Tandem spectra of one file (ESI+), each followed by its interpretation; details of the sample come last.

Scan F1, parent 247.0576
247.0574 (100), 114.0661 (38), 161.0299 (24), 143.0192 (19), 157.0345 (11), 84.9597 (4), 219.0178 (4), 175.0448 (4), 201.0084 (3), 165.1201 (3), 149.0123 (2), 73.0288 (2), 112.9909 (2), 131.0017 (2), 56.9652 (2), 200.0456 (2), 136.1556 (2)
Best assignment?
By mass alone: 114.0661 C4H8N3O+, 73.0288 C3H5O2+. Formula: undetermined. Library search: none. Observed at 0.3 min.

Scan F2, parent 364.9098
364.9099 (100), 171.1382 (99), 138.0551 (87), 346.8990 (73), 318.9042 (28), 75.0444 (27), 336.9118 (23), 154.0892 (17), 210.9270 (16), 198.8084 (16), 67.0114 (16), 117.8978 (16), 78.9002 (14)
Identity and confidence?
Reads as inorganic or metal-containing ion. This scan alone may not settle the call. Observed at 0.2 min.

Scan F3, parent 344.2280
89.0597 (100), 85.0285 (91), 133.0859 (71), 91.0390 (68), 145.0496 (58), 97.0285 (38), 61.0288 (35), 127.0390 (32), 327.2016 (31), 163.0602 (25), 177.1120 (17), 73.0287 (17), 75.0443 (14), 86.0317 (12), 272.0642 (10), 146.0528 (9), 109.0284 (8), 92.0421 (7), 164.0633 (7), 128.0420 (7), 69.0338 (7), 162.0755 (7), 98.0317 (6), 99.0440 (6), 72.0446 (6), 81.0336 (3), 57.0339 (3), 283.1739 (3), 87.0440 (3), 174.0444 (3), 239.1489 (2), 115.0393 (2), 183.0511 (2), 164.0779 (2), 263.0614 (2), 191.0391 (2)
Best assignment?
heptaethylene glycol, OCCOCCOCCOCCOCCOCCOCCO; C14H30O8, [M+NH4]+. No standard was run. This scan alone may not settle the call. Observed at 0.2 min.
Annotated peaks: 327.2016 = C14H31O8+ (loss of NH3) | 177.1120 = C8H17O4+ (piece *CCOCCOCCOCCO) | 163.0602 = C6H11O5+ | 162.0755 = C6H12NO4+ | 145.0496 = C6H9O4+ | 127.0390 = C6H7O3+ | 109.0284 = C6H5O2+ | 99.0440 = C5H7O2+ | 97.0285 = C5H5O2+ | 91.0390 = C3H7O3+ | 89.0597 = C4H9O2+ (piece *CCOCCO) | 85.0285 = C4H5O2+ | 75.0443 = C3H7O2+ | 73.0287 = C3H5O2+ | 69.0338 = C4H5O+ | 61.0288 = C2H5O2+
Candidates for C14H30O8 [M+NH4]+, with the chance of each: heptaethylene glycol, OCCOCCOCCOCCOCCOCCOCCO: 0.93 | none of these: 0.07

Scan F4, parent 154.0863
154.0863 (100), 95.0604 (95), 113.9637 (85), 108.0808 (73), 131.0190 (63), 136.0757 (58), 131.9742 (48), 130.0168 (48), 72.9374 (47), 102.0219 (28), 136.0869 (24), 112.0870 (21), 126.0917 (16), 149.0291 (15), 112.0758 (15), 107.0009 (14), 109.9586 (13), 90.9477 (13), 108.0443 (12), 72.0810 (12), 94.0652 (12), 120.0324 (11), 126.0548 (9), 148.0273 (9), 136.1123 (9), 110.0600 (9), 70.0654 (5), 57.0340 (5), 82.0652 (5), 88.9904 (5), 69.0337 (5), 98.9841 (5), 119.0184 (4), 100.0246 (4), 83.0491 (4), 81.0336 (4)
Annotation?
Ion formula probably C8H12NO2+. Some main peaks are unassigned, so the spectrum may be mixed. Observed at 0.2 min.

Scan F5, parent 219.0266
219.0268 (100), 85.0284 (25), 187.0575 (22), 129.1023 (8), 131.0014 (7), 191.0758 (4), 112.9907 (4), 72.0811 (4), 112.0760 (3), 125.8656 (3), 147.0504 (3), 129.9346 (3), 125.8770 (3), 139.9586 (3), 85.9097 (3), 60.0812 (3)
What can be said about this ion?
By mass alone: 85.0284 C4H5O2+. Commonly read as 85.0284 (the acylcarnitine marker), though other structures fit. Formula: undetermined. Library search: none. Observed at 0.3 min.

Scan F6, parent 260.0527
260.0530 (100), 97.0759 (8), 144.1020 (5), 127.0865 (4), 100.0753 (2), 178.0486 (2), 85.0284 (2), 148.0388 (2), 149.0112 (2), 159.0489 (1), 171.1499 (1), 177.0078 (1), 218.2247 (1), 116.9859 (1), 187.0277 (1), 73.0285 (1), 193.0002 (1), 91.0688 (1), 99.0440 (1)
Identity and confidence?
Ion formula probably C8H15KNO6+. Another ion of the same compound would help confirm this. Observed at 0.3 min.

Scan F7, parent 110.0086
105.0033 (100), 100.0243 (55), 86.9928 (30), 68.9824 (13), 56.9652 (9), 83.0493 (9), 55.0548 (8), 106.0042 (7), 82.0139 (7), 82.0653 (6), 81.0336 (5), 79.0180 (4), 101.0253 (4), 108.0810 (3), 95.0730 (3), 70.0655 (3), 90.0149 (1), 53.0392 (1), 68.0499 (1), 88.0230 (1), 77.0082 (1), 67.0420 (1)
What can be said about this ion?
Reads as magnesium adduct ion (MgC3H4NO2+). Observed at 0.3 min.

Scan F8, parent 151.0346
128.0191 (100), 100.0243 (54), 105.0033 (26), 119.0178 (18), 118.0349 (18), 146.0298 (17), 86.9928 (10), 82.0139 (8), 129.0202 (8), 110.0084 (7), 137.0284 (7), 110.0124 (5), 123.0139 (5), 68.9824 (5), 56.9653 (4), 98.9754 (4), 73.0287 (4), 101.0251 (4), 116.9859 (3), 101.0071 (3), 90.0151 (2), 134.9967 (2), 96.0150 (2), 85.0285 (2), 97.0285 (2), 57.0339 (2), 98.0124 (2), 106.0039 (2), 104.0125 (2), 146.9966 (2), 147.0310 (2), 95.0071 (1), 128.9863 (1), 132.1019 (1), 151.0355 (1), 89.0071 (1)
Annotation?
Reads as magnesium adduct ion (MgC5H7N2O2+). This scan alone may not settle the call. Observed at 0.2 min.

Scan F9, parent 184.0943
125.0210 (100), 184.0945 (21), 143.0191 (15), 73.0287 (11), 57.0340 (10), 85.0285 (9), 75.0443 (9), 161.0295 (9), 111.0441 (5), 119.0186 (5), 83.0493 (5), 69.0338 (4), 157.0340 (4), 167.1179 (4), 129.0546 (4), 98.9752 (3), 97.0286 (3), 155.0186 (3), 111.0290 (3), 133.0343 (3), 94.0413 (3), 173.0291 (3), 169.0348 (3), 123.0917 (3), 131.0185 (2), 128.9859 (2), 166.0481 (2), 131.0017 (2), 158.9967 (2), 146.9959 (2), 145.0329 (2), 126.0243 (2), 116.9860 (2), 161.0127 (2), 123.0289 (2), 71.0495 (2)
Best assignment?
Ion formula C7H15NNaO3+; adduct and structure open. This scan alone may not settle the call. Observed at 0.3 min.
Annotated peaks: 184.0945 = C7H15NNaO3+ precursor | 125.0210 = C4H6NaO3+ (loss of C3H9N) | 111.0441 = C6H7O2+ (loss of CH8NNaO) | 85.0285 = C4H5O2+ (loss of C3H10NNaO) | 83.0493 = C5H7O+ | 75.0443 = C3H7O2+ | 73.0287 = C3H5O2+ | 69.0338 = C4H5O+ | 57.0340 = C3H5O+
Candidates for C7H16NO3 [M+Na]+, with the chance of each: Carnitine, C[N+](C)(C)CC(O)CC(=O)O: 0.24 | none of these: 0.76

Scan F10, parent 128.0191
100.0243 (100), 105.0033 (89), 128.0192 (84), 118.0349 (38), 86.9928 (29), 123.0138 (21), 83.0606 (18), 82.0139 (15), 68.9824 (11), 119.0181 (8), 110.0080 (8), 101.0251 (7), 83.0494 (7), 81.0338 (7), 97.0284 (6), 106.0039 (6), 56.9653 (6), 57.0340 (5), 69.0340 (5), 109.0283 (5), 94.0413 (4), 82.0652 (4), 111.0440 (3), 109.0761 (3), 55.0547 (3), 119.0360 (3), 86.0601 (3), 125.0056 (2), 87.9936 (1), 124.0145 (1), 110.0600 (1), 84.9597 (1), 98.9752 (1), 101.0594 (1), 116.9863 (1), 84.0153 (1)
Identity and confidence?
Reads as magnesium adduct ion (MgC3H6NO3+). Observed at 0.3 min.

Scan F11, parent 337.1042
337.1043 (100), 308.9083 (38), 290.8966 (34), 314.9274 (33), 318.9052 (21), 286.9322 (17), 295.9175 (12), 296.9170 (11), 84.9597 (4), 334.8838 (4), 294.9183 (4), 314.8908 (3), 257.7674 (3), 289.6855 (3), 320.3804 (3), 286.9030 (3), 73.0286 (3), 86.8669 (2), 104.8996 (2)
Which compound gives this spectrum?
Ion formula C18H18NaO5+; adduct and structure open. Another ion of the same compound would help confirm this. Some main peaks are unassigned, so the spectrum may be mixed. Observed at 0.2 min.

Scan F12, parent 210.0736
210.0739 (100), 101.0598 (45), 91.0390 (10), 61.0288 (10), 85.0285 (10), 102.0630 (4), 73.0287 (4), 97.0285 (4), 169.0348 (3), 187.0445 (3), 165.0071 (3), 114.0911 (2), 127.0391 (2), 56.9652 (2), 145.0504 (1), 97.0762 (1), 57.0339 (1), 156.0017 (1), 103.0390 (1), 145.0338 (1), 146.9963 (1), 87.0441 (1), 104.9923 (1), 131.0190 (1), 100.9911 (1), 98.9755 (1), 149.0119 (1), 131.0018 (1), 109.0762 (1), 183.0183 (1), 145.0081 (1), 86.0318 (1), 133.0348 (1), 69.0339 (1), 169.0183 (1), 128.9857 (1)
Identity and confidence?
Formula candidates: C8H11F3NO2+ (score 0.95, explains 53%). If C8H11F3NO2+: fragment formulas: 101.0598 C5H9O2+, 97.0285 C5H5O2+, 85.0285 C4H5O2+, 73.0287 C3H5O2+, 61.0288 C2H5O2+. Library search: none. Observed at 0.3 min.

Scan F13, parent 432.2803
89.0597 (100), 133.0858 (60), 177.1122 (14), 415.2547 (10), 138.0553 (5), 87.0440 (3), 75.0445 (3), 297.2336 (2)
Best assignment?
Likely Nonaethylene glycol, OCCOCCOCCOCCOCCOCCOCCOCCOCCO (C18H38O10, [M+NH4]+). Likely class: Organooxygen compounds. Observed at 0.2 min.
Annotated peaks: 415.2547 = C18H39O10+ (loss of NH3) | 177.1122 = C8H17O4+ (piece *CCOCCOCCOCCO) | 89.0597 = C4H9O2+ (piece *CCOCCO)
Candidates for C18H38O10 [M+NH4]+, with the chance of each: Nonaethylene glycol, OCCOCCOCCOCCOCCOCCOCCOCCOCCO: 0.88 | none of these: 0.12

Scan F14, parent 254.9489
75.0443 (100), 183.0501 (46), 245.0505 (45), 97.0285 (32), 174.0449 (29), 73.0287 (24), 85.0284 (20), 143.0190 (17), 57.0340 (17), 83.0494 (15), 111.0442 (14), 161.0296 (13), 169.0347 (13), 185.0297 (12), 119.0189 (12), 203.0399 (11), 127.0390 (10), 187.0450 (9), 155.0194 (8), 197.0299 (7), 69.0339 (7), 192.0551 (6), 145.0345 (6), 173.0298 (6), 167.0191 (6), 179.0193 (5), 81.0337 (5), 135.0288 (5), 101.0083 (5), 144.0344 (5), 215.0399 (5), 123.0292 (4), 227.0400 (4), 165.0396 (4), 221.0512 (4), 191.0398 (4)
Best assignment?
Reads as inorganic or metal-containing ion. This scan alone may not settle the call. Observed at 0.2 min.

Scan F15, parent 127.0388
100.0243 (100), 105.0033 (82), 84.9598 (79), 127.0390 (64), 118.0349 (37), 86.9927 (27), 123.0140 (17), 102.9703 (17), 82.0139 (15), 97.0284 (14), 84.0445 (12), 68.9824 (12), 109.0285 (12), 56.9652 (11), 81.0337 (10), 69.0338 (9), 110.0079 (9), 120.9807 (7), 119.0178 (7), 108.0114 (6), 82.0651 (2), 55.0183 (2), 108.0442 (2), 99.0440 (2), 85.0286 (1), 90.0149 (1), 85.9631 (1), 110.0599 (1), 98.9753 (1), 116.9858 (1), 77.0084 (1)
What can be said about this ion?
Ion formula probably C6H7O3+. Some main peaks are unassigned, so the spectrum may be mixed. Observed at 0.2 min.

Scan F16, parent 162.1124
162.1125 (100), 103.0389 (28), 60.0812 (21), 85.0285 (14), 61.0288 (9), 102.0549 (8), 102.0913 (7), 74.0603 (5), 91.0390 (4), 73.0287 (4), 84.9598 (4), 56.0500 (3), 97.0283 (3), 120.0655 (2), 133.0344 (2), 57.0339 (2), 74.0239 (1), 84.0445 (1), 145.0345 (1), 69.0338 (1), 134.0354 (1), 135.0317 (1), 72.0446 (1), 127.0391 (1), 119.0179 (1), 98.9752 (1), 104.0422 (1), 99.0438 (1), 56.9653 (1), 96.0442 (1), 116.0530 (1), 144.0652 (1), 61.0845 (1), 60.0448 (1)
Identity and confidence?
Ion formula C7H16NO3+; adduct and structure open. This scan alone may not settle the call. Observed at 0.3 min.
Annotated peaks: 162.1125 = C7H16NO3+ precursor | 120.0655 = C4H10NO3+ (loss of C3H6) | 103.0389 = C4H7O3+ (loss of C3H9N) | 102.0913 = C5H12NO+ (loss of C2H4O2) | 102.0549 = C4H8NO2+ (loss of C3H8O) | 91.0390 = C3H7O3+ (loss of C4H9N) | 85.0285 = C4H5O2+ (loss of C3H11NO) | 84.0445 = C4H6NO+ (loss of C3H10O2) | 74.0603 = C3H8NO+ (loss of C4H8O2) | 74.0239 = C2H4NO2+ (loss of C5H12O) | 73.0287 = C3H5O2+ (loss of C4H11NO) | 69.0338 = C4H5O+ (loss of C3H11NO2) | 61.0288 = C2H5O2+ | 60.0812 = C3H10N+ | 57.0339 = C3H5O+ | 56.0500 = C3H6N+

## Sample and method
Species: Homo sapiens
Instrument: Q Exactive
Study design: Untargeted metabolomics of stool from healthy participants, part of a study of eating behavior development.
Material: stool
Extract: ethanol-water (9:1)
Method: C18 RP-UHPLC, Q Exactive, positive mode
Clinical group: healthy
Data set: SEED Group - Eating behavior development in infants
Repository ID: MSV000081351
